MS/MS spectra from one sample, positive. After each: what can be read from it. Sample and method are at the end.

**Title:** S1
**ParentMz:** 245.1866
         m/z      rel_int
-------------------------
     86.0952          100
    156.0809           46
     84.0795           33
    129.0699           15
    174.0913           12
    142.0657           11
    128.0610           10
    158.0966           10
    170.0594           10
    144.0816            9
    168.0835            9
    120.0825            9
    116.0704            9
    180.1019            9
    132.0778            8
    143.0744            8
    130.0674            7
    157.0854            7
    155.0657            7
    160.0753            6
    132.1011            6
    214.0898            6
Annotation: Tentative composition C12H25N2O3+. A better scan would help confirm this. Retention time: 1.3 min.

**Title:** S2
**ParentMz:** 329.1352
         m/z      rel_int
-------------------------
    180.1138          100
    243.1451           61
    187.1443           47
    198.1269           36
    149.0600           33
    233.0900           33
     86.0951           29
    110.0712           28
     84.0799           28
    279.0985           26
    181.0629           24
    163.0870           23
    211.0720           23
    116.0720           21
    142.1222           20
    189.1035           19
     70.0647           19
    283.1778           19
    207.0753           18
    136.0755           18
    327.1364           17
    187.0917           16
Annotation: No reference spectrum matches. Formula candidates: C14H21N2O7+, score 0.20. By mass alone: 84.0799 C5H10N+, 70.0647 C4H8N+. Retention time: 1.3 min.

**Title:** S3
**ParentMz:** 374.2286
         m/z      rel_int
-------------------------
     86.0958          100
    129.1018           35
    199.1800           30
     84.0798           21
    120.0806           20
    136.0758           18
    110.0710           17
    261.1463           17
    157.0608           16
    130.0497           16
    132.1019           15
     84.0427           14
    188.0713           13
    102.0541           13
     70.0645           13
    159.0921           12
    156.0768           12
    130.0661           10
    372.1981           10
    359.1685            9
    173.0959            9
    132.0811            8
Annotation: Tentative composition C17H32N3O6+. Retention time: 1.3 min.
Candidates for C17H31N3O6 [M+H]+, with the chance of each: 21% Leu-Leu-Glu, CC(C)CC(N)C(=O)NC(CC(C)C)C(=O)NC(CCC(=O)O)C(=O)O; 6% Ile-Ile-Glu, CCC(C)C(N)C(=O)NC(C(=O)NC(CCC(=O)O)C(=O)O)C(C)CC; 5% Ile-Leu-Glu, CCC(C)C(N)C(=O)NC(CC(C)C)C(=O)NC(CCC(=O)O)C(=O)O; 5% Ile-Glu-Leu, CCC(C)C(N)C(=O)NC(CCC(=O)O)C(=O)NC(CC(C)C)C(=O)O; 4% Leu-Ile-Glu, CCC(C)C(NC(=O)C(N)CC(C)C)C(=O)NC(CCC(=O)O)C(=O)O; 59% not listed
Annotated peaks: 261.1463: C14H19N3O2+•; 199.1800: C11H23N2O+; 188.0713: C11H10NO2+; 173.0959: C12H13O+; 159.0921: C10H11N2+; 157.0608: C6H9N2O3+; 156.0768: C6H10N3O2+; 136.0758: C8H10NO+; 132.1019: C6H14NO2+; 132.0811: C9H10N+; 130.0497: C5H8NO3+; 129.1018: C6H13N2O+; 110.0710: C5H8N3+; 102.0541: C4H8NO2+; 86.0958: C5H12N+; 84.0798: C5H10N+; 70.0645: C4H8N+

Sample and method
Organism: Homo sapiens
Mass spectrometer: maXis
Sample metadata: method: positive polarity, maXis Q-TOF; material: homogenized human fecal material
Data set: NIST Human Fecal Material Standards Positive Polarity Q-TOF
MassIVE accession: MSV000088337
